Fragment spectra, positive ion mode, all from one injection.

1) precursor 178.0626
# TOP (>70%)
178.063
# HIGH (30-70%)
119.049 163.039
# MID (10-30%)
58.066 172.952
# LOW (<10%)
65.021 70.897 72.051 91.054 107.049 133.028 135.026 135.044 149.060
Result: Probably not a sample metabolite as such: calcium adduct ion, CaC4H14N2O3+. (p = 0.57). It comes off at 2.0 min.

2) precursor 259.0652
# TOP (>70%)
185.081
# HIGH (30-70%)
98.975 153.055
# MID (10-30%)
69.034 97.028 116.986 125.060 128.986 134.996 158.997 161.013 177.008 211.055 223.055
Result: Small ions: 153.055 C8H9O3+, 125.060 C7H9O2+, 97.028 C5H5O2+, 69.034 C4H5O+. It comes off at 1.9 min.

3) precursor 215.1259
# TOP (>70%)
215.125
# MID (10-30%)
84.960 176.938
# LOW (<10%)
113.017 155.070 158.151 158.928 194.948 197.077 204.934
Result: Likely inorganic or metal-containing ion. (p = 0.80). It comes off at 1.7 min.

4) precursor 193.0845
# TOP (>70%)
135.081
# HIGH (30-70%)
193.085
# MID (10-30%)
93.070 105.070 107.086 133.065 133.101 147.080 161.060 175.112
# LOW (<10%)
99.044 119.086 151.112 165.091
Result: Small ions: 135.081 C9H11O+, 133.101 C10H13+, 119.086 C9H11+, 107.086 C8H11+, 105.070 C8H9+, 99.044 C5H7O2+, 93.070 C7H9+. It comes off at 1.9 min.

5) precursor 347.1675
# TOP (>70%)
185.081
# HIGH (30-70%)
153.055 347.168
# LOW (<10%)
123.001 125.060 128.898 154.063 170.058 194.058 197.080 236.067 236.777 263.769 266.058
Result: Best ion formula, uncertain: C14H28NaO8+. This ion alone may not settle the call. (p = 0.80). It comes off at 1.9 min.

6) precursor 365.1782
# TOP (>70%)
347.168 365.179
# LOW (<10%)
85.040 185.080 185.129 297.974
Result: Neutral losses: H2O to 347.168. Small ions: 85.040 C3H5N2O+. Candidate ion formulas, none certain: C12H25N6O7+ 0.22. It comes off at 1.9 min.

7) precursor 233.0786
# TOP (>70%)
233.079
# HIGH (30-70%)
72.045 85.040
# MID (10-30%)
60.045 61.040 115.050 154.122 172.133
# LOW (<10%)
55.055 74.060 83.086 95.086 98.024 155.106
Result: Best ion formula, uncertain: C11H14NaO4+. May be an in-source fragment. It comes off at 1.9 min.

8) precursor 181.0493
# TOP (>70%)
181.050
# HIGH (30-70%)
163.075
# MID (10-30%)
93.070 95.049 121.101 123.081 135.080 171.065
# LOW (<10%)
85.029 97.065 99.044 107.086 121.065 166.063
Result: Neutral losses: C3H2O3 to 95.049. Ion formula C9H9O4+; adduct and structure open. May be an in-source fragment. It comes off at 2.0 min.

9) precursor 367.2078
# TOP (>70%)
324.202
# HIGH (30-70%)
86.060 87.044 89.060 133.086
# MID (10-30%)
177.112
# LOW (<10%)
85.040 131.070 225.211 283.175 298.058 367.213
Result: Neutral losses: HNCO to 324.202. Small ions: 133.086 C6H13O3+, 131.070 C6H11O3+, 89.060 C4H9O2+, 87.044 C4H7O2+, 86.060 C4H8NO+, 85.040 C3H5N2O+. Commonly read as 133.086 (polyethylene glycol unit), 89.060 (polyethylene glycol unit), though other structures fit. Candidate ion formulas, none certain: C15H31N2O8+ 0.67. It comes off at 1.9 min.

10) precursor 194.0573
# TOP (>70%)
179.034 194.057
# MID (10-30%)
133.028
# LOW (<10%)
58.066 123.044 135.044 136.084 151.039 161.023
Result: Probably not a sample metabolite as such: calcium adduct ion, CaC4H14N2O4+. (p = 0.63). It comes off at 2.0 min.

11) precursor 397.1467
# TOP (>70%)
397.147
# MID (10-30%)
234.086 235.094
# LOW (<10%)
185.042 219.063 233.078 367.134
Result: Neutral losses: C6H10O5 to 235.094. Main product ions: 235.094 C11H16NaO4+, 185.042 C6H10NaO5+. [M+Na]+ of C17H26O9; a weak lead is Dihydrosyringin, COc1cc(CCCO)cc(OC)c1OC1OC(CO)C(O)C(O)C1O or something close to it. (p = 0.54). It comes off at 2.0 min.
Chance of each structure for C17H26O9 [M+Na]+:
Dihydrosyringin, COc1cc(CCCO)cc(OC)c1OC1OC(CO)C(O)C(O)C1O 0.54
other 0.46

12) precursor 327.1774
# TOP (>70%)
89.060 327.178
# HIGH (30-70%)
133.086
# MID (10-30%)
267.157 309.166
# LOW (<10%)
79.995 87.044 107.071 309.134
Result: Neutral losses: H2O to 309.166, C2H4O2 to 267.157. Ion formula C15H28NaO6+; adduct and structure open. This scan alone may not settle the call. (p = 0.92). It comes off at 2.0 min.

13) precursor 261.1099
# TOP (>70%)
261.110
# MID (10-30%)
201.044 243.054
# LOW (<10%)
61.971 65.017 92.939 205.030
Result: Best ion formula, uncertain: C13H18NaO4+. This ion alone may not settle the call. It comes off at 1.9 min.

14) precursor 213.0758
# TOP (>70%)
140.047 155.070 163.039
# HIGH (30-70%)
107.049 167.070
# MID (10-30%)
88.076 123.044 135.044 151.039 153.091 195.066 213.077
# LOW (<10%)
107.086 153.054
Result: Neutral losses: H2O to 195.066, CH2O2 to 167.070. [M+H]+ of C10H12O5, probably Danielone, COc1cc(C(=O)CO)cc(OC)c1O. (p = 0.75). It comes off at 1.8 min.
Chance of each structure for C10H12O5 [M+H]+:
Danielone, COc1cc(C(=O)CO)cc(OC)c1O 0.75
other 0.25

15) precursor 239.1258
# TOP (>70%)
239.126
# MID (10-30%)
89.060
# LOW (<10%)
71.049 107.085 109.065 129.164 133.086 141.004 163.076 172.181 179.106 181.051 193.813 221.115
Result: Neutral losses: H2O to 221.115. Ion C11H20NaO4+, likely [M+Na]+ of C11H20O4; structure open. This scan alone may not settle the call. (p = 0.92). It comes off at 1.9 min.

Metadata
Species: Homo sapiens
Mass spectrometer: Q Exactive
Preparation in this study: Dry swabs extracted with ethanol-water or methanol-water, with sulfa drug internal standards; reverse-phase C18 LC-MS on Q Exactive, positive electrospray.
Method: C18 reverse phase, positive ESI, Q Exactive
Treatment: bacteriophage therapy with antibiotics
Material: skin swab
Time: day 9
Extract: ethanol-water (1:1)
Clinical group: Staphylococcus aureus device infection
Data set: Bacteriophage
Accession: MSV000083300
